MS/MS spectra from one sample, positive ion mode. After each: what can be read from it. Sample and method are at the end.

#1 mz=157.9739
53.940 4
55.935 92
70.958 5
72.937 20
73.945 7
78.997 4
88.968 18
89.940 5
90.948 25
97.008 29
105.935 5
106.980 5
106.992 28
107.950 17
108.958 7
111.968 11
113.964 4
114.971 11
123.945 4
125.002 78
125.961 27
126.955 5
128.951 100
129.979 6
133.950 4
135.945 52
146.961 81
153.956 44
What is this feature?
Reads as inorganic or metal-containing ion. (p = 0.80). RT = 6 s

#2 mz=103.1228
58.065 4 C3H8N+ loss of C2H7N
60.081 45 C3H10N+ loss of C2H5N
69.070 7
86.096 100 C5H12N+ loss of NH3
What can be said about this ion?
[M+H]+ of C5H14N2, probably Cadaverine, NCCCCCN. Class: Organonitrogen compounds. (p = 0.72). RT = 15 s.
Ranked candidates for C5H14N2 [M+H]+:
Cadaverine, NCCCCCN (0.72)
something else (0.28)

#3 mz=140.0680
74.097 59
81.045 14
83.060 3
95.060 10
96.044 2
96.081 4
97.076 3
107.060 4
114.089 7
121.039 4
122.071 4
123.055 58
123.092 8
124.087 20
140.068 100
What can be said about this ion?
Small ions: 95.060 C5H7N2+, 81.045 C4H5N2+. RT = 15 s

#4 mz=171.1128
58.066 8 C3H8N+
70.065 4 C4H8N+
72.081 10 C4H10N+ loss of C4H5NO2
84.081 5 C5H10N+ loss of C3H5NO2
85.065 3 C5H9O+ loss of C3H6N2O
85.076 5 C4H9N2+ loss of C4H6O2
86.060 7 C4H8NO+ loss of C4H7NO
86.097 3 C5H12N+ loss of C3H3NO2
96.922 14
100.076 5 C5H10NO+ loss of C3H5NO
100.087 9
109.076 6 C6H9N2+ loss of C2H6O2
110.060 5 C6H8NO+ loss of C2H7NO
111.055 5 C5H7N2O+ loss of C3H8O
111.092 3 C6H11N2+ loss of C2H4O2
112.076 3 C6H10NO+ loss of C2H5NO
112.896 45
114.077 8
123.092 4 C7H11N2+ loss of CH4O2
126.077 8
127.087 5 C6H11N2O+ loss of C2H4O
128.071 27 C6H10NO2+ loss of C2H5N
135.091 7 C8H11N2+ loss of 2 H2O
138.055 6
153.066 6
153.102 50 C8H13N2O+ loss of H2O
154.086 3 C8H12NO2+ loss of NH3
171.113 100 C8H15N2O2+ (precursor)
Identity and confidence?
C8H15N2O2+; most likely C8H14N2O2 as [M+H]+. No structure assigned. (p = 0.76). RT = 17 s

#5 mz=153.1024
58.066 67 C3H8N+ loss of C5H5NO
72.081 4
80.050 11 C5H6N+ loss of C3H7NO
82.065 4 C5H8N+ loss of C3H5NO
83.060 4
84.081 5 C5H10N+ loss of C3H3NO
85.076 8 C4H9N2+ loss of C4H4O
95.060 75 C5H7N2+ loss of C3H6O
96.044 9 C5H6NO+ loss of C3H7N
102.022 5
106.065 35 C7H8N+ loss of CH5NO
107.060 6 C6H7N2+ loss of C2H6O
108.044 6 C6H6NO+ loss of C2H7N
108.081 8 C7H10N+ loss of CH3NO
109.076 8 C6H9N2+ loss of C2H4O
110.060 16 C6H8NO+ loss of C2H5N
112.087 18
123.092 5 C7H11N2+ loss of CH2O
124.075 4
126.055 6
130.017 8
134.060 100
135.055 4
135.063 14
135.091 20 C8H11N2+ loss of H2O
136.076 18 C8H10NO+ loss of NH3
136.087 17
153.102 90 C8H13N2O+ (precursor)
Best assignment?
Ion formula C8H13N2O+; adduct and structure open. (p = 0.99). RT = 18 s

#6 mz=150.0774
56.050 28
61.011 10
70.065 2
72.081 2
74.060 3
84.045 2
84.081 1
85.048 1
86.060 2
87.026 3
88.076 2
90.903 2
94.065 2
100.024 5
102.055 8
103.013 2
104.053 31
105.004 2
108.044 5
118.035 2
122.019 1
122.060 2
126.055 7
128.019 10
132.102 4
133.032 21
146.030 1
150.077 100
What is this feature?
Best ion formula, uncertain: C6H8N5+. RT = 18 s

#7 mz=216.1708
70.065 47 C4H8N+
72.081 90 C4H10N+
84.081 35 C5H10N+
86.096 25 C5H12N+
99.091 36 C5H11N2+
100.076 16 C5H10NO+
100.087 43 C4H10N3+
102.055 16 C4H8NO2+
112.076 15 C6H10NO+
114.091 16 C6H12NO+
115.087 18 C5H11N2O+
116.071 33 C5H10NO2+
118.086 47 C5H12NO2+ loss of C5H10N2
125.071 14
128.071 100 C6H10NO2+ loss of C4H12N2
155.093 19
157.097 28 C7H13N2O2+ loss of C3H9N
158.081 53
169.097 13
172.097 13
175.119 13
180.904 53
197.092 17
197.128 17
198.113 30
199.107 18
199.144 14 C10H19N2O2+ loss of NH3
200.103 19
Identity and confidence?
Best ion formula, uncertain: C10H22N3O2+. (p = 0.63). RT = 18 s

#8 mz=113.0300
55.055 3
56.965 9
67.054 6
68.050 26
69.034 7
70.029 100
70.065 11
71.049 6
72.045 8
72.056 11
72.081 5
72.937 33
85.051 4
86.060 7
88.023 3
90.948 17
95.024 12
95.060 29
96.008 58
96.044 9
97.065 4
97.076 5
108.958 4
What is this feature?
Small ions: 68.050 C4H6N+, 67.054 C5H7+. RT = 20 s

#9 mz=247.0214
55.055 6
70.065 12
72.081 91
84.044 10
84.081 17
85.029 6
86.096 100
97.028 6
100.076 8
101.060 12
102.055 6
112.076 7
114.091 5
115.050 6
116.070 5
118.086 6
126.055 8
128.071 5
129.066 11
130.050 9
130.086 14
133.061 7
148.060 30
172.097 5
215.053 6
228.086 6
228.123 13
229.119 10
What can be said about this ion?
Small ions: 130.050 C5H8NO3+, 115.050 C4H7N2O2+, 102.055 C4H8NO2+, 97.028 C5H5O2+, 85.029 C4H5O2+, 84.044 C4H6NO+, 70.065 C4H8N+. RT = 20 s

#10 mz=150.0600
55.018 5 C3H3O+ loss of C2H9NOS
56.050 89 C3H6N+ loss of C2H6O2S
61.011 37 C2H5S+ loss of C3H7NO2
71.049 16 C4H7O+ loss of CH5NOS
73.029 6 C3H5O2+ loss of C2H7NS
74.024 5 C2H4NO2+ loss of C3H8S
74.060 8 C3H8NO+ loss of C2H4OS
85.028 5 C4H5O2+ loss of CH7NS
86.060 6 C4H8NO+ loss of CH4OS
86.096 3
87.026 10 C4H7S+ loss of CH5NO2
89.060 19 C4H9O2+ loss of CH3NS
90.903 4
99.003 4
102.055 31 C4H8NO2+ loss of CH4S
104.053 100 C4H10NS+ loss of CH2O2
107.085 3
122.019 10
128.019 3
133.032 72 C5H9O2S+ loss of NH3
150.058 14 C5H12NO2S+ (precursor)
What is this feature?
C5H12NO2S+; most likely C5H11NO2S as [M+H]+. No structure assigned. Class: Carboxylic acids and derivatives. (p = 0.84). RT = 21 s.
Ranked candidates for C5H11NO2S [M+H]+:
Methionine, CSCCC(N)C(=O)O (0.15)
something else (0.85)

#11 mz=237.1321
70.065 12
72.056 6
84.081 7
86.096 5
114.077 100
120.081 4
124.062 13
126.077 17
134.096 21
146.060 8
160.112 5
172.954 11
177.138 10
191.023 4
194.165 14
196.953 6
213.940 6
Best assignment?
Small ions: 84.081 C5H10N+, 72.056 C2H6N3+, 70.065 C4H8N+. RT = 22 s

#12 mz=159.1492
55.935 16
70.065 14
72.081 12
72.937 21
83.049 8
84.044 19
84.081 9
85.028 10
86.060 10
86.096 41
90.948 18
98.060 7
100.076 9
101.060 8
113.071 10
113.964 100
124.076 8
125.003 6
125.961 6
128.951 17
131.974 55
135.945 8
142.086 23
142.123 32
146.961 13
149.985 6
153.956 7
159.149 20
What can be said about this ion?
[M+H]+ of C8H18N2O, probably C3:0 Cadaverine, CCC(=O)NCCCCCN. Some main peaks are unassigned, so the spectrum may be mixed. RT = 23 s

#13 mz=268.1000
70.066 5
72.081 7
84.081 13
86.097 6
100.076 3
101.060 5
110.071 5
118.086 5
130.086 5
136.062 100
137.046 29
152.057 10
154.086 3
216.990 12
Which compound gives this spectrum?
Small ions: 130.086 C6H12NO2+, 110.071 C5H8N3+, 101.060 C5H9O2+, 86.097 C5H12N+, 84.081 C5H10N+, 72.081 C4H10N+, 70.066 C4H8N+. RT = 23 s

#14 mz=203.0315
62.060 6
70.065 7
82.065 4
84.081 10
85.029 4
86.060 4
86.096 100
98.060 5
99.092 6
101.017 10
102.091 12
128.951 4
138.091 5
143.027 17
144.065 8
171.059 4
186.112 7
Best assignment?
Small ions: 98.060 C5H8NO+, 70.065 C4H8N+. RT = 23 s

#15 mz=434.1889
70.065 6 C4H8N+
72.081 15 C4H10N+
84.081 3 C5H10N+
110.096 2 C7H12N+
112.039 4 C5H6NO2+
112.112 3 C7H14N+
127.086 13 C6H11N2O+
151.087 3 C8H11N2O+
159.059 3 C6H11N2OS+
169.097 34 C8H13N2O2+
183.113 4 C9H15N2O2+
198.159 3 C10H20N3O+
201.069 20
235.057 3
240.170 4 C12H22N3O2+
252.083 2
257.197 5 C12H25N4O2+
266.098 3 C9H20N3O2S2+
272.142 5 C12H22N3O2S+
304.115 3 C12H22N3O2S2+
306.130 5 C12H24N3O2S2+
323.156 11 C12H27N4O2S2+
374.166 4 C15H28N5O2S2+ loss of C2H4O2
375.150 3 C15H27N4O3S2+ loss of C2H5NO
392.178 5 C15H30N5O3S2+ loss of C2H2O
416.178 8 C17H30N5O3S2+ loss of H2O
417.165 3
434.189 100 C17H32N5O4S2+ (precursor)
Identity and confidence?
C17H32N5O4S2+; most likely C17H31N5O4S2 as [M+H]+. No structure assigned. Class: Carboxylic acids and derivatives. (p = 0.87). RT = 24 s

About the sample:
Organism: Homo sapiens
Instrument: Q Exactive
Preparation in this study: C18 reversed-phase UHPLC, positive mode, Thermo Q-Exactive; 5 µL injection.
Time: waking
Method: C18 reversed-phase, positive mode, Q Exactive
Title: SEED - - part 1 Jan 2018
Accession: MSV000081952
